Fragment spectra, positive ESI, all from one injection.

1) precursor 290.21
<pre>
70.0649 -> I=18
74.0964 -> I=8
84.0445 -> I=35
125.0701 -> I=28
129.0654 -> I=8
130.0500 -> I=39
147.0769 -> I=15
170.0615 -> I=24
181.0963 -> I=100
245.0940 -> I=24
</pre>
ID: Small ions: 84.0445 C4H6NO+, 74.0964 C4H12N+, 70.0649 C4H8N+. Commonly read as 84.0445 (glutamate or glutamine fragment), 70.0649 (proline immonium), though other structures fit. tR 6.0 min.

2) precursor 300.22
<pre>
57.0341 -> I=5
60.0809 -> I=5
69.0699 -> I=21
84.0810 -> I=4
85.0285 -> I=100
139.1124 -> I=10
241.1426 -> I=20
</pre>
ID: Small ions: 85.0285 C4H5O2+, 69.0699 C5H9+, 60.0809 C3H10N+. Commonly read as 85.0285 (the acylcarnitine marker), though other structures fit. tR 6.1 min.

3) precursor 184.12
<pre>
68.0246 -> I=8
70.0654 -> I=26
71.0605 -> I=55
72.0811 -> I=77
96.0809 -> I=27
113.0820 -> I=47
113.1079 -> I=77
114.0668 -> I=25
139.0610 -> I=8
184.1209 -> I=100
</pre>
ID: Small ions: 113.1079 C6H13N2+, 113.0820 C4H9N4+, 71.0605 C3H7N2+, 68.0246 C2H2N3+. tR 6.3 min.

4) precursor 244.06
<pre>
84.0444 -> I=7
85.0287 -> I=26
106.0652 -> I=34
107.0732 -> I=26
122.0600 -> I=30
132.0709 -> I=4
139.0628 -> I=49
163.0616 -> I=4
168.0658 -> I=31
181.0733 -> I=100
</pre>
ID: Small ions: 168.0658 C8H10NO3+, 122.0600 C7H8NO+, 106.0652 C7H8N+, 85.0287 C4H5O2+, 84.0444 C4H6NO+. tR 6.4 min.

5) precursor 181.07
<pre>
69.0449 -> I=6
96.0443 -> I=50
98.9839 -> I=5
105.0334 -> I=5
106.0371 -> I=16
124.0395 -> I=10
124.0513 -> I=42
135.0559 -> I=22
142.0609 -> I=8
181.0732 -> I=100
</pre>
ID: Small ions: 142.0609 C5H8N3O2+, 96.0443 C5H6NO+, 69.0449 C3H5N2+. tR 6.8 min.

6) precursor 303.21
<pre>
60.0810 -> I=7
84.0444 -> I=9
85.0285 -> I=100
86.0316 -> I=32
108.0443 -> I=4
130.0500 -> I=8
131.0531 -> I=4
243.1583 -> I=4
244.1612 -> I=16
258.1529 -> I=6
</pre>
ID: Small ions: 85.0285 C4H5O2+, 84.0444 C4H6NO+, 60.0810 C3H10N+. Commonly read as 85.0285 (the acylcarnitine marker), though other structures fit. tR 7.0 min.

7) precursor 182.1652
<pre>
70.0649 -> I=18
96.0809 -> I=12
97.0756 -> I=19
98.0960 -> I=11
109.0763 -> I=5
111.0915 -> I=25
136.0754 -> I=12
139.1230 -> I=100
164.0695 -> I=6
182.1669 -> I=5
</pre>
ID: Small ions: 139.1230 C8H15N2+, 111.0915 C6H11N2+, 98.0960 C6H12N+, 97.0756 C5H9N2+, 96.0809 C6H10N+, 70.0649 C4H8N+. Commonly read as 70.0649 (proline immonium), though other structures fit. tR 7.3 min.

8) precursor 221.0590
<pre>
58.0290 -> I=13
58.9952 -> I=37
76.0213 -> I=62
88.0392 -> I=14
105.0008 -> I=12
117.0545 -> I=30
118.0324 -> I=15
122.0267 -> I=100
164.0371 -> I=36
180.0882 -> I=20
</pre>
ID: Small ions: 117.0545 C5H9O3+, 88.0392 C3H6NO2+, 58.0290 C2H4NO+. tR 7.5 min.

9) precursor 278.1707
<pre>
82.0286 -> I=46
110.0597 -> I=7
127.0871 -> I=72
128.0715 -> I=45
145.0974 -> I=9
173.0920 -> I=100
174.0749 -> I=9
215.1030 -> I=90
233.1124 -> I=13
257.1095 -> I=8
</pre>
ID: Small ions: 173.0920 C7H13N2O3+, 145.0974 C6H13N2O2+, 127.0871 C6H11N2O+, 110.0597 C6H8NO+, 82.0286 C4H4NO+. tR 7.5 min.

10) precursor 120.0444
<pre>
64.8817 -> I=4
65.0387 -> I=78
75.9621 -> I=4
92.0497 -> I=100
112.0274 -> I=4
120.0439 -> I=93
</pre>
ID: Small ions: 92.0497 C6H6N+, 65.0387 C5H5+. tR 7.5 min.

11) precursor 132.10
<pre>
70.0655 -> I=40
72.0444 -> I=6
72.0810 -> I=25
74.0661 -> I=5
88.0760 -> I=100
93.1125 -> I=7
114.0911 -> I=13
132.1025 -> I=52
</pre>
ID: Small ions: 114.0911 C6H12NO+, 88.0760 C4H10NO+, 72.0444 C3H6NO+. tR 8.1 min.

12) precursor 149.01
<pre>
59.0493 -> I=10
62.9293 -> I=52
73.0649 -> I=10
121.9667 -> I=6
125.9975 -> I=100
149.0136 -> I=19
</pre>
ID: Unassigned. tR 8.2 min.

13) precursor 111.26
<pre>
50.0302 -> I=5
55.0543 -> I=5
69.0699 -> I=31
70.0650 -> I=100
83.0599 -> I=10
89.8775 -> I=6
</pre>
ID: No confident match or formula. tR 8.9 min.

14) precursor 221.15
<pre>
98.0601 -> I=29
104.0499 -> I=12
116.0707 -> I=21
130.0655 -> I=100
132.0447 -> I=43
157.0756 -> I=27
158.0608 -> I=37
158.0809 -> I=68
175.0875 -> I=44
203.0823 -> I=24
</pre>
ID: Small ions: 116.0707 C5H10NO2+. tR 9.2 min.

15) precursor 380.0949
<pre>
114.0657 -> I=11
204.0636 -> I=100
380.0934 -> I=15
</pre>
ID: No confident match or formula. tR 9.3 min.

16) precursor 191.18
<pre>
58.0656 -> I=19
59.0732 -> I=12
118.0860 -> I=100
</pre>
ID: No confident match or formula. tR 9.8 min.

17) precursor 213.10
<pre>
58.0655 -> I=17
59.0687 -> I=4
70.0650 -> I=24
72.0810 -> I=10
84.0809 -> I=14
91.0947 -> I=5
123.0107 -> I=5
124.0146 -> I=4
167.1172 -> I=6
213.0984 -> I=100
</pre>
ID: Small ions: 84.0809 C5H10N+, 72.0810 C4H10N+, 70.0650 C4H8N+, 58.0655 C3H8N+. Commonly read as 84.0809 (lysine or pipecolate immonium), 70.0650 (proline immonium), though other structures fit. tR 9.9 min.

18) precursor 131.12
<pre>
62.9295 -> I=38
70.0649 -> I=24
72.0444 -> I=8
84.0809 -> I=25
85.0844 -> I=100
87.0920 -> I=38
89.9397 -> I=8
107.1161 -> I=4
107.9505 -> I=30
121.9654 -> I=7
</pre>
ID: Small ions: 87.0920 C4H11N2+, 84.0809 C5H10N+. Commonly read as 84.0809 (lysine or pipecolate immonium), though other structures fit. tR 9.9 min.

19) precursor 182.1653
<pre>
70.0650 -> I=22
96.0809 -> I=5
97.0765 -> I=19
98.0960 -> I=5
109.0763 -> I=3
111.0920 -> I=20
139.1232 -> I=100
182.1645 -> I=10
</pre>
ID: Small ions: 139.1232 C8H15N2+, 111.0920 C6H11N2+, 97.0765 C5H9N2+, 96.0809 C6H10N+, 70.0650 C4H8N+. Commonly read as 70.0650 (proline immonium), though other structures fit. tR 10.3 min.

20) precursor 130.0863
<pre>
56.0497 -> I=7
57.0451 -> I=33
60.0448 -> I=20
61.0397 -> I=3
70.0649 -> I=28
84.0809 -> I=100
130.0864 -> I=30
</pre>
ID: Small ions: 84.0809 C5H10N+, 70.0649 C4H8N+, 60.0448 C2H6NO+, 57.0451 C2H5N2+, 56.0497 C3H6N+. Commonly read as 84.0809 (lysine or pipecolate immonium), 70.0649 (proline immonium), though other structures fit. tR 10.8 min.

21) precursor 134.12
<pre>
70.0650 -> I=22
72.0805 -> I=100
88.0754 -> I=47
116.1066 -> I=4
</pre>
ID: Not annotated. tR 11.1 min.

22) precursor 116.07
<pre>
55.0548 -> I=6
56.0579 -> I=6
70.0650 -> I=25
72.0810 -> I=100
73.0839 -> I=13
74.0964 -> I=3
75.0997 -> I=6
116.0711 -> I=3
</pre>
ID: Small ions: 72.0810 C4H10N+, 70.0650 C4H8N+, 55.0548 C4H7+. Commonly read as 70.0650 (proline immonium), though other structures fit. tR 11.3 min.

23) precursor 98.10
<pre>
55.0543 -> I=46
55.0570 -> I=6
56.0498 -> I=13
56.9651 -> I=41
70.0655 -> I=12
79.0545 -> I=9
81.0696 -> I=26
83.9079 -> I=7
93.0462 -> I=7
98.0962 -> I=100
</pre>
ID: No confident match or formula. tR 11.7 min.

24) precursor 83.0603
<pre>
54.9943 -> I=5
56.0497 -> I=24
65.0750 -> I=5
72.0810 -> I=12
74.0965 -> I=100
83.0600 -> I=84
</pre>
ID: Small ions: 56.0497 C3H6N+. tR 12.0 min.

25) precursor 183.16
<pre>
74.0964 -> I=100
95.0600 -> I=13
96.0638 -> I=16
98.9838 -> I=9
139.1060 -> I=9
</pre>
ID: Small ions: 95.0600 C5H7N2+, 74.0964 C4H12N+. tR 12.3 min.

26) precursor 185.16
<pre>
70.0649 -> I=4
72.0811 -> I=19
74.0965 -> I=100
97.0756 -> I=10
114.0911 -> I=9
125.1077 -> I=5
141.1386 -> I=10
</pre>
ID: No confident match or formula. tR 12.4 min.

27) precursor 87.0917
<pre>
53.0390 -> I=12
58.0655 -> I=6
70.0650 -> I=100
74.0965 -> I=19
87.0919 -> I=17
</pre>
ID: Small ions: 70.0650 C4H8N+, 58.0655 C3H8N+. Commonly read as 70.0650 (proline immonium), though other structures fit. tR 12.5 min.

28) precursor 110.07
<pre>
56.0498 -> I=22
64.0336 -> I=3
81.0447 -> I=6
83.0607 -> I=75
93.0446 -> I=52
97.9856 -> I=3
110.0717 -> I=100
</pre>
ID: Small ions: 93.0446 C5H5N2+, 83.0607 C4H7N2+, 81.0447 C4H5N2+, 56.0498 C3H6N+. tR 12.8 min.

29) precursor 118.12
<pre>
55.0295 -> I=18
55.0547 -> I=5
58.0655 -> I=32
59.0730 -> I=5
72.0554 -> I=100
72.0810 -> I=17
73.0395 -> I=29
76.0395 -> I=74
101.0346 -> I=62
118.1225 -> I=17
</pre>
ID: Small ions: 72.0810 C4H10N+, 58.0655 C3H8N+. tR 13.2 min.

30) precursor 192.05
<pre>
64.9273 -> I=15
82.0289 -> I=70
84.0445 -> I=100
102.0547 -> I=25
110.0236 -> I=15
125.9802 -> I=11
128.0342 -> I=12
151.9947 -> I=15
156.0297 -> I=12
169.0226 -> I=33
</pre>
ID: Small ions: 128.0342 C5H6NO3+, 102.0547 C4H8NO2+, 84.0445 C4H6NO+, 82.0289 C4H4NO+. Commonly read as 84.0445 (glutamate or glutamine fragment), though other structures fit. tR 13.6 min.

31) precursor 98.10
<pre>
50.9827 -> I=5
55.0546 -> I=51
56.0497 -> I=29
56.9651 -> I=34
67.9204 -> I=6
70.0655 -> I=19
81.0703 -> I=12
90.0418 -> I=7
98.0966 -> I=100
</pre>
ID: No confident match or formula. tR 13.7 min.

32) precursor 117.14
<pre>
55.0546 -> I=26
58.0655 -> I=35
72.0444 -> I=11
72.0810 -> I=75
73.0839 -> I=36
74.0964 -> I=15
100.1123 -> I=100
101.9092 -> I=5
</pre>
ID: Small ions: 100.1123 C6H14N+, 74.0964 C4H12N+, 72.0810 C4H10N+, 58.0655 C3H8N+. tR 14.2 min.

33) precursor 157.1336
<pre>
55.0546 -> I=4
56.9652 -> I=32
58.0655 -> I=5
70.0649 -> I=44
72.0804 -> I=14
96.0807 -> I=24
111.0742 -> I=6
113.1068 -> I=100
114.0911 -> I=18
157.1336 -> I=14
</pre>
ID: Small ions: 114.0911 C6H12NO+, 113.1068 C6H13N2+, 96.0807 C6H10N+, 72.0804 C4H10N+, 70.0649 C4H8N+. Commonly read as 70.0649 (proline immonium), though other structures fit. tR 14.4 min.

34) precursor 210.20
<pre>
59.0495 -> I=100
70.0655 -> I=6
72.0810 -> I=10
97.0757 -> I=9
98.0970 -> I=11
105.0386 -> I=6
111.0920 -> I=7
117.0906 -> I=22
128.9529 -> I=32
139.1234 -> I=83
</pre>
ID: Unknown. tR 14.6 min.

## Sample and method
Organism: Homo sapiens
Acquired on: Q Exactive
Sample: material: urine; smoking: ExSmoker; method: pHILIC, Q Exactive, positive mode MS/MS; clinical group: resistant hypertension patients; extract: chloroform/methanol/water (1:3:1)
Data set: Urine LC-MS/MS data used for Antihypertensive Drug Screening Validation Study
